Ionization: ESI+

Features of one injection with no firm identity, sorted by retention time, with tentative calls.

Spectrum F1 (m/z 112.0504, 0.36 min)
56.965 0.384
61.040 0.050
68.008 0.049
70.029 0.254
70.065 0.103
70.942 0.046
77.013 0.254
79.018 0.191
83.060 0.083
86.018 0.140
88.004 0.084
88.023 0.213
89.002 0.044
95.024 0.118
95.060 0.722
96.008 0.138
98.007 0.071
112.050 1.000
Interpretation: Ion C4H6N3O+, likely [M+H]+ of C4H5N3O; structure open.

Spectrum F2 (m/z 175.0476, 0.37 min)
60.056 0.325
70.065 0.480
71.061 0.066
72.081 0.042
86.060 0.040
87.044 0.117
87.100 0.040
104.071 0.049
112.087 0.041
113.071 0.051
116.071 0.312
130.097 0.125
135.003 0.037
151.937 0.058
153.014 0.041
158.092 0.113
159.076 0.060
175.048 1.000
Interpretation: Composition C7H8N2NaO2+; not identified further. Another ion of the same compound would help confirm this.

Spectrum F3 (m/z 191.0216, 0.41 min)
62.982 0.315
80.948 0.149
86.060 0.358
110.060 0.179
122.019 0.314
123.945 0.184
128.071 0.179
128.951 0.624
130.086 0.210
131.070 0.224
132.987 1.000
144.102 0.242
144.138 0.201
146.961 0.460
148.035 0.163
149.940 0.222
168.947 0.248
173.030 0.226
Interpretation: Ion formula probably C7H8KN2O2+. Another ion of the same compound would help confirm this. Much of the strong signal is not assigned to this ion.

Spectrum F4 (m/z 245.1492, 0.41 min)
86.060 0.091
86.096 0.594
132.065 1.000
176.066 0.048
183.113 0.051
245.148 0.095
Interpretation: Tentatively CC(C)CC(N)C(=O)N1CC(O)CC1C(=O)O or a related isomer (C11H20N2O4, [M+H]+). (p = 0.69).
Peak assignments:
86.060 = C4H8NO+
86.096 = C5H12N+
132.065 = C5H10NO3+
183.113 = C9H15N2O2+ loss of C2H6O2
245.148 = C11H21N2O4+ (precursor)
Structure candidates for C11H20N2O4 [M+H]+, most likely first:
CC(C)CC(N)C(=O)N1CC(O)CC1C(=O)O, p=0.69
isoleucyl-hydroxyproline, CCC(C)C(N)C(=O)N1CC(O)CC1C(=O)O, p=0.13
not listed, p=0.18

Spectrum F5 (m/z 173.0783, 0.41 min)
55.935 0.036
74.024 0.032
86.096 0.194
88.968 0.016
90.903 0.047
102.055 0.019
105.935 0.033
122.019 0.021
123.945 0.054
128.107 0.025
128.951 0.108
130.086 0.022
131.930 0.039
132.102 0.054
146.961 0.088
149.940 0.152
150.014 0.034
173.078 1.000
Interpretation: Likely inorganic or metal-containing ion. (p = 0.80)

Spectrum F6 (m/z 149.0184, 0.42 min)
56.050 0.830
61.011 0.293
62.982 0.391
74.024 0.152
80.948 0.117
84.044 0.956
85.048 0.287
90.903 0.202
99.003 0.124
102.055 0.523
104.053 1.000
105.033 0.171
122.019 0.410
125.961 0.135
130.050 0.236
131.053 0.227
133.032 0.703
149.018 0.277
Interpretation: Fragments with one fitting formula: 74.024 C2H4NO2+.

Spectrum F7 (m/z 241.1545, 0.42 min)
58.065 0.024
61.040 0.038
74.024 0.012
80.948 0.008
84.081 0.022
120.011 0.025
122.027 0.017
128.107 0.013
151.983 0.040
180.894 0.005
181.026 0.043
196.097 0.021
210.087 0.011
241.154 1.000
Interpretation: Ion formula probably C12H21N2O3+. A better scan would help confirm this.

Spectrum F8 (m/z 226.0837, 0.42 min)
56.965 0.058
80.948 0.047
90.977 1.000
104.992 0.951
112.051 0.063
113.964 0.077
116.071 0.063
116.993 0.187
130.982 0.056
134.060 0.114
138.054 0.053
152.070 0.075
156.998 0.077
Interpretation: Fragments with one fitting formula: 152.070 C8H10NO2+, 116.071 C5H10NO2+, 112.051 C4H6N3O+.

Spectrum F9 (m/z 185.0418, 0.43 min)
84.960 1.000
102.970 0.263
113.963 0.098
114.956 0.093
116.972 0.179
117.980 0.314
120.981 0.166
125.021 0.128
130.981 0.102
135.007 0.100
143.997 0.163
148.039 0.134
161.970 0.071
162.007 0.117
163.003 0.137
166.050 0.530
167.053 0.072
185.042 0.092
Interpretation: Composition C6H10NaO5+; not identified further. Another ion of the same compound would help confirm this. Much of the strong signal is not assigned to this ion.

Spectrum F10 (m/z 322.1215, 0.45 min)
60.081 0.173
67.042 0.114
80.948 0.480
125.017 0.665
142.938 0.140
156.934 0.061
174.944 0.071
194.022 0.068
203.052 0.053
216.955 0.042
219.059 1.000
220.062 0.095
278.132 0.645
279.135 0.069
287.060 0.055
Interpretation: Precursor loses CO2 to 278.132. Fragments with one fitting formula: 60.081 C3H10N+. Candidate ion formulas, none certain: C15H20N3O3S+ (score 0.38, explains 54%).

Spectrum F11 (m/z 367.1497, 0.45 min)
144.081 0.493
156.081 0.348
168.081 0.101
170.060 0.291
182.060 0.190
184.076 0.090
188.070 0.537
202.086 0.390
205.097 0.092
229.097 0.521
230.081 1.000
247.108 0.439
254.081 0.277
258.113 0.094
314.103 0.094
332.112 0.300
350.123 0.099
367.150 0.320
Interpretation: Likely 1-beta-D-Glucopyranosyl-L-tryptophan, NC(Cc1cn(C2OC(CO)C(O)C(O)C2O)c2ccccc12)C(=O)O or a close isomer (C17H22N2O7, [M+H]+). (p = 0.74).
Peak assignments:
144.081 = C10H10N+
156.081 = C11H10N+
168.081 = C12H10N+
170.060 = C11H8NO+
182.060 = C12H8NO+
184.076 = C12H10NO+
188.070 = C11H10NO2+
202.086 = C12H12NO2+
205.097 = C11H13N2O2+
229.097 = C13H13N2O2+
230.081 = C13H12NO3+
247.108 = C13H15N2O3+
254.081 = C15H12NO3+
258.113 = C15H16NO3+
314.103 = C17H16NO5+ loss of 2 H2O + NH3
332.112 = C17H18NO6+ loss of H2O + NH3
350.123 = C17H20NO7+ loss of NH3
367.150 = C17H23N2O7+ (precursor)
Structure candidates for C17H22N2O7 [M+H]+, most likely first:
Tryptophan 2-C-mannoside, NC(Cc1c(C2OC(CO)C(O)C(O)C2O)[nH]c2ccccc12)C(=O)O, p=0.30
O=C(O)C1Cc2c([nH]c3ccccc23)C(C(O)C(O)C(O)C(O)CO)N1, p=0.12
1-beta-D-Glucopyranosyl-L-tryptophan, NC(Cc1cn(C2OC(CO)C(O)C(O)C2O)c2ccccc12)C(=O)O, p=0.10
not listed, p=0.48

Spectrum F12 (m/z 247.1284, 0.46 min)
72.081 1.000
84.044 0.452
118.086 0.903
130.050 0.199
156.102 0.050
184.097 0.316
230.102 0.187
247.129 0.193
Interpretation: Likely gamma-glutamylvaline, CC(C)C(NC(=O)CCC(N)C(=O)O)C(=O)O (C10H18N2O5, [M+H]+). Likely class: Carboxylic acids and derivatives. (p = 0.71).
Peak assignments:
72.081 = C4H10N+ valine immonium
84.044 = C4H6NO+
118.086 = C5H12NO2+ (piece *NC(C(=O)O)C(C)C)
130.050 = C5H8NO3+ (piece *C(=O)CCC(N)C(=O)O)
156.102 = C8H14NO2+ loss of C2H5NO3
184.097 = C9H14NO3+ loss of CH5NO2
230.102 = C10H16NO5+ loss of NH3
247.129 = C10H19N2O5+ (precursor)
Structure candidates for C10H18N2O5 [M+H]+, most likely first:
gamma-glutamylvaline, CC(C)C(NC(=O)CCC(N)C(=O)O)C(=O)O, p=0.71
2-amino-5-[[(1S)-1-carboxybutyl]amino]-5-oxopentanoic acid, CCCC(NC(=O)CCC(N)C(=O)O)C(=O)O, p=0.04
not listed, p=0.25

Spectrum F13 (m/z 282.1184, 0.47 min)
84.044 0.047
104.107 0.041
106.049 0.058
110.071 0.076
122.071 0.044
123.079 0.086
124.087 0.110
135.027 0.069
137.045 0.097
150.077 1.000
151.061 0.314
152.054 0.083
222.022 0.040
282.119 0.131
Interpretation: Ion formula probably C11H16N5O4+. (p = 0.80).
Peak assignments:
84.044 = C4H6NO+
110.071 = C5H8N3+
122.071 = C6H8N3+
124.087 = C6H10N3+
137.045 = C5H5N4O+
150.077 = C6H8N5+
151.061 = C6H7N4O+
282.119 = C11H16N5O4+ (precursor)

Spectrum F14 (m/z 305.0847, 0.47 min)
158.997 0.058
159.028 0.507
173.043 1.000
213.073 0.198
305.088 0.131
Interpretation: Ion C11H14N4NaO5+, likely [M+Na]+ of C11H14N4O5; structure open. (p = 0.85).
Peak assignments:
159.028 = C5H4N4NaO+
173.043 = C6H6N4NaO+
305.088 = C11H14N4NaO5+ (precursor)
Structure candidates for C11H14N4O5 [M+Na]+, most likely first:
1-Methylinosine, Cn1cnc2c(ncn2C2OC(CO)C(O)C2O)c1=O, p=0.07
6-O-methylinosine, COc1ncnc2c1ncn2C1OC(CO)C(O)C1O, p=0.03
not listed, p=0.90

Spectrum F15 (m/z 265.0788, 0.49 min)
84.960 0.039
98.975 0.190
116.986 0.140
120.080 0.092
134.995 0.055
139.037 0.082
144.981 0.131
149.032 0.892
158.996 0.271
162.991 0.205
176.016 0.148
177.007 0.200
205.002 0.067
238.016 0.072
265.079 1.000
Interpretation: Likely Thymidine, Cc1cn(C2CC(O)C(CO)O2)c(=O)[nH]c1=O (C10H14N2O5, [M+Na]+).

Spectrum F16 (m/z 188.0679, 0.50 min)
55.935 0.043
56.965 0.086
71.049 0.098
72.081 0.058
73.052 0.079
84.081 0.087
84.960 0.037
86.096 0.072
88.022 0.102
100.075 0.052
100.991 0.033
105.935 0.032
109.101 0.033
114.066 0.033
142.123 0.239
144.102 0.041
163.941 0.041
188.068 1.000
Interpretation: Composition C9H11NNaO2+; not identified further. Another ion of the same compound would help confirm this.

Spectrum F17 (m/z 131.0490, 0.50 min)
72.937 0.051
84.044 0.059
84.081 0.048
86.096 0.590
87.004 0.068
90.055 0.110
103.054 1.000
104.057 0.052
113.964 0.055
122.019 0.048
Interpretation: Precursor loses CO to 103.054. Fragments with one fitting formula: 103.054 C8H7+.

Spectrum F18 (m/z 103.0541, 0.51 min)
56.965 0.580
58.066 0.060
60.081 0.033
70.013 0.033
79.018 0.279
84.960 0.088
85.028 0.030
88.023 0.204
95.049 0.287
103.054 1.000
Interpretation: Ion formula probably C8H7+. May be an in-source fragment. Much of the strong signal is not assigned to this ion.

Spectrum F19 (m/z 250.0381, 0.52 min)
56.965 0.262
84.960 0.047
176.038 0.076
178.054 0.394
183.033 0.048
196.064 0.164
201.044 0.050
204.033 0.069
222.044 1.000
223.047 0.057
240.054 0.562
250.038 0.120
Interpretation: Probably not a sample metabolite as such: calcium adduct ion, CaC10H12NO4+. (p = 0.94)

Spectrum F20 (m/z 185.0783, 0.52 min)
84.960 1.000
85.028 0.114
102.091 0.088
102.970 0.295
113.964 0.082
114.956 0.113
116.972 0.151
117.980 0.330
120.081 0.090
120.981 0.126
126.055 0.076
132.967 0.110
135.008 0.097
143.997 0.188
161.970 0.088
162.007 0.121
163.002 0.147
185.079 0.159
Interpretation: Likely inorganic or metal-containing ion. (p = 0.80)

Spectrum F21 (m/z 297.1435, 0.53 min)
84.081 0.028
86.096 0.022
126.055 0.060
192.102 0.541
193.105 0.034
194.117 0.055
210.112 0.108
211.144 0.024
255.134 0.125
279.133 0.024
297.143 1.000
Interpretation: Ion C14H21N2O5+, likely [M+H]+ of C14H20N2O5; structure open. (p = 0.86).
Peak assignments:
84.081 = C5H10N+
86.096 = C5H12N+
126.055 = C6H8NO2+
192.102 = C11H14NO2+
194.117 = C11H16NO2+
210.112 = C11H16NO3+ loss of C3H5NO2
211.144 = C11H19N2O2+ loss of C3H2O3
255.134 = C12H19N2O4+ loss of C2H2O
279.133 = C14H19N2O4+ loss of H2O
297.143 = C14H21N2O5+ (precursor)
Structure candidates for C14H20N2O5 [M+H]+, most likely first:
CC(=O)NC(CCCCn1cc(O)c(=O)cc1C)C(=O)O (in silico), p=0.10
CC(=O)NC(CCCCn1ccc(=O)c(O)c1C)C(=O)O (in silico), p=0.05
CC(=O)NC(CCCCNCC(=O)c1ccco1)C(=O)O (in silico), p=0.03
not listed, p=0.82

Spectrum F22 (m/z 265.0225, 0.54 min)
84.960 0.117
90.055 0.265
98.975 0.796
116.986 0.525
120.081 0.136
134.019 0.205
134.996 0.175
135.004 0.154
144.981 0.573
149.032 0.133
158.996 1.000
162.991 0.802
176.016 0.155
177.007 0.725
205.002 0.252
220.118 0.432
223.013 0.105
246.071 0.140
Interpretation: Probably not a sample metabolite as such: calcium adduct ion, CaC7H13O8+. A better scan would help confirm this. (p = 0.90)

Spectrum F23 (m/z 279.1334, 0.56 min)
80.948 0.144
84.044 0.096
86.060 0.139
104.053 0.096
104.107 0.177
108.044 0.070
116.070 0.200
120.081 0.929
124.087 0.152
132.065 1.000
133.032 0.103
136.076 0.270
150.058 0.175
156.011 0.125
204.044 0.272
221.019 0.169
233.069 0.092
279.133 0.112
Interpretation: Likely NC(Cc1ccccc1)C(=O)N1CC(O)CC1C(=O)O or a close isomer (C14H18N2O4, [M+H]+). Likely class: Carboxylic acids and derivatives. (p = 0.75).
Peak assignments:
84.044 = C4H6NO+
86.060 = C4H8NO+
104.107 = C5H14NO+
108.044 = C6H6NO+
116.070 = C5H10NO2+
120.081 = C8H10N+
132.065 = C5H10NO3+
136.076 = C8H10NO+
279.133 = C14H19N2O4+ (precursor)
Structure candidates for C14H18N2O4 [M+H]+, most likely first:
NC(Cc1ccccc1)C(=O)N1CC(O)CC1C(=O)O, p=0.75
not listed, p=0.25

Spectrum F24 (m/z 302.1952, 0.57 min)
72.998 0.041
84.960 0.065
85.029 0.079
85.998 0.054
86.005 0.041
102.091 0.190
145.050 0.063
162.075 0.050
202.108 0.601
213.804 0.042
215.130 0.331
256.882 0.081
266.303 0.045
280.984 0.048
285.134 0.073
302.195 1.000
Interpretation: Ion C15H28NO5+, likely [M+H]+ of C15H27NO5; structure open. A better scan would help confirm this. (p = 0.89).
Peak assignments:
85.029 = C4H5O2+
102.091 = C5H12NO+
145.050 = C6H9O4+
162.075 = C6H12NO4+
202.108 = C9H16NO4+
215.130 = C14H17NO+•
302.195 = C15H28NO5+ (precursor)
Structure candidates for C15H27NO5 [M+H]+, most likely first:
CC1(C)CC(OC(=O)CCC(=O)O)CC(C)(C)N1CCO, p=0.44
CC1(C)CC(O)CC(C)(C)N1CCOC(=O)CCC(=O)O, p=0.06
not listed, p=0.50

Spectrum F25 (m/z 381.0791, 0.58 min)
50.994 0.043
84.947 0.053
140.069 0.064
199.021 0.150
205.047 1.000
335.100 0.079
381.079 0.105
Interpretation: Ion formula probably C15H18NaO10+. (p = 0.76).
Peak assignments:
199.021 = C6H8NaO6+
205.047 = C9H10NaO4+
381.079 = C15H18NaO10+ (precursor)
